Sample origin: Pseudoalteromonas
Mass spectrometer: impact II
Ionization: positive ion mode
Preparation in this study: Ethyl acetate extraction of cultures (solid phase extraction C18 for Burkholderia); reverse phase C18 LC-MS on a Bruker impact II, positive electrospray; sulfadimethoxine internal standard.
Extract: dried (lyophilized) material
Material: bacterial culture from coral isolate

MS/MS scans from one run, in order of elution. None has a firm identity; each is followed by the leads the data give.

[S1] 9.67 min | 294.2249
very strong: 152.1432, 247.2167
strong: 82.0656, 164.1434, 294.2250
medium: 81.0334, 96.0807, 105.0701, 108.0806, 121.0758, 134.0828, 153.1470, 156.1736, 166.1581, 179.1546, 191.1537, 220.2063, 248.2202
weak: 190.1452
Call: Ion formula probably C17H29N2O2+. The selected precursor is its M+1 isotope peak.

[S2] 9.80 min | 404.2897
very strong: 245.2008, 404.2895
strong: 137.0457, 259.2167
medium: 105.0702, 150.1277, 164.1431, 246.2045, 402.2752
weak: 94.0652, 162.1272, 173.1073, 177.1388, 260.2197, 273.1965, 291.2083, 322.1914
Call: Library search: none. Formula: undetermined. Small ions: 173.1073 C11H13N2+, 164.1431 C11H18N+, 162.1272 C11H16N+, 150.1277 C10H16N+, 105.0702 C8H9+, 94.0652 C6H8N+.

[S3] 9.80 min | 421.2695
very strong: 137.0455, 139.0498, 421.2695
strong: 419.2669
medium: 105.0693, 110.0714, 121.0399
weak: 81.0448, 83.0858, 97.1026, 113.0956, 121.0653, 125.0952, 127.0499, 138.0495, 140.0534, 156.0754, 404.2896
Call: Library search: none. Formula: undetermined. Small ions: 139.0498 C6H7N2O2+, 127.0499 C5H7N2O2+, 121.0653 C8H9O+, 105.0693 C8H9+, 83.0858 C6H11+, 81.0448 C4H5N2+.

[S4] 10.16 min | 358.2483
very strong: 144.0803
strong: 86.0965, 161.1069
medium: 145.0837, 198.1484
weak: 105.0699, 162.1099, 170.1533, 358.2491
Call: C21H32N3O2+; most likely C21H31N3O2 as [M+H]+. No structure assigned. Likely class: Carboxylic acids and derivatives.
Fragment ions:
86.0965 C5H12N+
105.0699 C8H9+
144.0803 C10H10N+
161.1069 C10H13N2+
170.1533 C10H20NO+
198.1484 C11H20NO2+
358.2491 C21H32N3O2+ precursor

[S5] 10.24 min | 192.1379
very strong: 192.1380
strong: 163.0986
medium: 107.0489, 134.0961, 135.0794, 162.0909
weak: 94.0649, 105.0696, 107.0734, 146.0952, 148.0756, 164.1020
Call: C12H18NO+; most likely C12H17NO as [M+H]+. No structure assigned.
Structure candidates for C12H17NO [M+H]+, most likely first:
4-(diethylamino)-2-methylbenzaldehyde, CCN(CC)c1ccc(C=O)c(C)c1 17%
none of these 83%
Fragment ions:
94.0649 C6H8N+ loss of C6H10O
105.0696 C8H9+ loss of C4H9NO
107.0489 C7H7O+ loss of C5H11N
107.0734 C7H9N+•
134.0961 C9H12N+ loss of C3H6O
148.0756 C9H10NO+ loss of C3H8
162.0909 C10H12NO+ loss of C2H6
163.0986 C10H13NO+•
192.1380 C12H18NO+ precursor

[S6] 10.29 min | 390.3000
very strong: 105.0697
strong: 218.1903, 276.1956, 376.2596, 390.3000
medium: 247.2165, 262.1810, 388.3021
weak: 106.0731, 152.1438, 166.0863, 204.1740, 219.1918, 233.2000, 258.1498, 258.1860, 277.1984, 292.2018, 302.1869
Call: C24H40NO3+; most likely C24H39NO3 as [M+H]+. No structure assigned.
Fragment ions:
105.0697 C8H9+
152.1438 C10H18N+
166.0863 C9H12NO2+
204.1740 C14H22N+
218.1903 C15H24N+
258.1860 C17H24NO+
262.1810 C16H24NO2+
276.1956 C17H26NO2+
390.3000 C24H40NO3+ precursor

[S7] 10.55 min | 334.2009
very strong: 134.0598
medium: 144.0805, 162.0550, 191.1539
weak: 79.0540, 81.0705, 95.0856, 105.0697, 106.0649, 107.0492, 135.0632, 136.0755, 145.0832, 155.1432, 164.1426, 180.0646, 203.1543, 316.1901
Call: Tentatively Thalabetaotalic acid A, CCCCCCCCCC(=O)NC(=Cc1ccc(O)cc1)C(=O)O (C19H27NO4, [M+H]+). Likely class: Carboxylic acids and derivatives.
Structure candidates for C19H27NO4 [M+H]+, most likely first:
Thalabetaotalic acid A, CCCCCCCCCC(=O)NC(=Cc1ccc(O)cc1)C(=O)O 60%
Thalabetaotalic acid B, CC(C)CCCCCCC(=O)NC(=Cc1ccc(O)cc1)C(=O)O 5%
none of these 35%
Fragment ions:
105.0697 C8H9+
106.0649 C7H8N+
107.0492 C7H7O+
134.0598 C8H8NO+
144.0805 C10H10N+
162.0550 C9H8NO2+
180.0646 C9H10NO3+
316.1901 C19H26NO3+ loss of H2O

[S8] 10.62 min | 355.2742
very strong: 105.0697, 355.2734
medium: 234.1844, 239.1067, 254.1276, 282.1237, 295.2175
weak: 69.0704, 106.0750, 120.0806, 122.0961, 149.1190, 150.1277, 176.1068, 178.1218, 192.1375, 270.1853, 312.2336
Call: C23H35N2O+; most likely C23H34N2O as [M+H]+. No structure assigned.
Fragment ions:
69.0704 C5H9+
105.0697 C8H9+
120.0806 C8H10N+
122.0961 C8H12N+
149.1190 C10H15N+•
150.1277 C10H16N+
176.1068 C11H14NO+
178.1218 C11H16NO+
192.1375 C12H18NO+
234.1844 C15H24NO+
270.1853 C18H24NO+ loss of C5H11N
295.2175 C20H27N2+ loss of C3H8O
312.2336 C21H30NO+ loss of C2H5N
355.2734 C23H35N2O+ precursor

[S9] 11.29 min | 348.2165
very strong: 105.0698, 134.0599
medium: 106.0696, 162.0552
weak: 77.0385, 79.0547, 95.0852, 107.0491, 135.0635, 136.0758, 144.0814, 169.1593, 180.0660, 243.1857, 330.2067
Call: [M+H]+ of C20H29NO4; a weak lead is CCCCCCCCCCC(=O)NC(=Cc1ccc(O)cc1)C(=O)O or something close to it. Likely class: Carboxylic acids and derivatives.
Structure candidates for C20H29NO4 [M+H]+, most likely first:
CCCCCCCCCCC(=O)NC(=Cc1ccc(O)cc1)C(=O)O 60%
none of these 40%
Fragment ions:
79.0547 C6H7+
95.0852 C7H11+
105.0698 C8H9+
107.0491 C7H7O+
134.0599 C8H8NO+
136.0758 C8H10NO+
162.0552 C9H8NO2+
180.0660 C9H10NO3+
330.2067 C20H28NO3+ loss of H2O

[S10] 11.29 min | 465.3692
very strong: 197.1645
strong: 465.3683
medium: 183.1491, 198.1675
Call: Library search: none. Tentative formulas, best first: C27H49N2O4+ (82% of fragment height). Top candidate: [M+H]+ of C27H48N2O4. Assuming C27H49N2O4+: main product ions: 197.1645 C11H21N2O+, 183.1491 C10H19N2O+.

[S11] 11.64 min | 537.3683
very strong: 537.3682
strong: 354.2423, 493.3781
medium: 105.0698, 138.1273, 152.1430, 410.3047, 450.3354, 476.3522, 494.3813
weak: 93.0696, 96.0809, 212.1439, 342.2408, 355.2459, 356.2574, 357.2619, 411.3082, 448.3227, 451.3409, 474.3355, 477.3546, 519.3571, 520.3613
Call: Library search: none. Tentative formulas, best first: C26H54N2O7P+ (95% of fragment height). Precursor loses H2O to 519.3571, CO2 to 493.3781. Small ions: 152.1430 C10H18N+, 138.1273 C9H16N+, 105.0698 C8H9+, 96.0809 C6H10N+, 93.0696 C7H9+.

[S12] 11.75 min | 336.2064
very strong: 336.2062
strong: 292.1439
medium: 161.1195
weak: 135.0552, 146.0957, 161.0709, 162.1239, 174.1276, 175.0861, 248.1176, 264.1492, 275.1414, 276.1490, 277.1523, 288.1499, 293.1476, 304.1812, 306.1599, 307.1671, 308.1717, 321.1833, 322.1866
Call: [M+H]+ of C21H25N3O; a weak lead is CCc1[nH]c(C=C2N=C(c3ccc[nH]3)C=C2OC)c2c1CCCC2C or something close to it. Likely class: Pyrroles.
Structure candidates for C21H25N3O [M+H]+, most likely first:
CCc1[nH]c(C=C2N=C(c3ccc[nH]3)C=C2OC)c2c1CCCC2C 17%
CCC1CCCc2c(C)[nH]c(C=c3[nH]c(=C4C=CC=N4)cc3OC)c21 (in silico) 12%
none of these 71%
Fragment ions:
135.0552 C7H7N2O+
161.1195 C11H15N+•
174.1276 C12H16N+
175.0861 C10H11N2O+
276.1490 C18H18N3+ loss of C3H8O
292.1439 C18H18N3O+ loss of C3H8
304.1812 C20H22N3+ loss of CH4O
306.1599 C19H20N3O+ loss of C2H6
307.1671 C19H21N3O+•
321.1833 C20H23N3O+•
336.2062 C21H26N3O+ precursor

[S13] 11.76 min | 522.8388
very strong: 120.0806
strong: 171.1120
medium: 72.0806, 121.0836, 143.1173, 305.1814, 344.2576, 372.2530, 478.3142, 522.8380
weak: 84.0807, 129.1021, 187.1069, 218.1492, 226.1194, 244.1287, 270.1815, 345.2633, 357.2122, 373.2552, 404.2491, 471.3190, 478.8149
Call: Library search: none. Formula: undetermined. Small ions: 120.0806 C8H10N+, 84.0807 C5H10N+, 72.0806 C4H10N+.

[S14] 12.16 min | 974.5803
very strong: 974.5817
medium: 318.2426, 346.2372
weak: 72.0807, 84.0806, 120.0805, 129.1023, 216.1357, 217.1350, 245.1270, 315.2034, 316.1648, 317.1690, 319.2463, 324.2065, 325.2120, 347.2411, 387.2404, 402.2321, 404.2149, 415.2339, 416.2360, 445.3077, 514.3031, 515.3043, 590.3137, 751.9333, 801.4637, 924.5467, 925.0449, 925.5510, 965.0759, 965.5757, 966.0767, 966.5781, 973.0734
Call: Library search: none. Formula: undetermined. Small ions: 129.1023 C6H13N2O+, 120.0805 C8H10N+, 84.0806 C5H10N+, 72.0807 C4H10N+.

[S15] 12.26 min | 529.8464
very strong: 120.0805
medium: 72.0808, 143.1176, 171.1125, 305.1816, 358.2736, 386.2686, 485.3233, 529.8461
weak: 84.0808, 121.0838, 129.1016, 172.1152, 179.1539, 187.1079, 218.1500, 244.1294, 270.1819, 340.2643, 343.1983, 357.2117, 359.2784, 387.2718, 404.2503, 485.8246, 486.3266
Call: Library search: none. Formula: undetermined. Small ions: 120.0805 C8H10N+, 84.0808 C5H10N+, 72.0808 C4H10N+.

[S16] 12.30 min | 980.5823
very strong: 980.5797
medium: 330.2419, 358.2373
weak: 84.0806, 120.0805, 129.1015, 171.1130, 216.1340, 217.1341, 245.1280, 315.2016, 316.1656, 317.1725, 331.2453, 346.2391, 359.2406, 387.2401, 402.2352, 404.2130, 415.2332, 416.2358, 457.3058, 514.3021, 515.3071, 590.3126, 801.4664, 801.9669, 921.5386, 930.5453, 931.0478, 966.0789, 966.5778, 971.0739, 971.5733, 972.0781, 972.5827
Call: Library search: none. Formula: undetermined. Small ions: 120.0805 C8H10N+, 84.0806 C5H10N+.
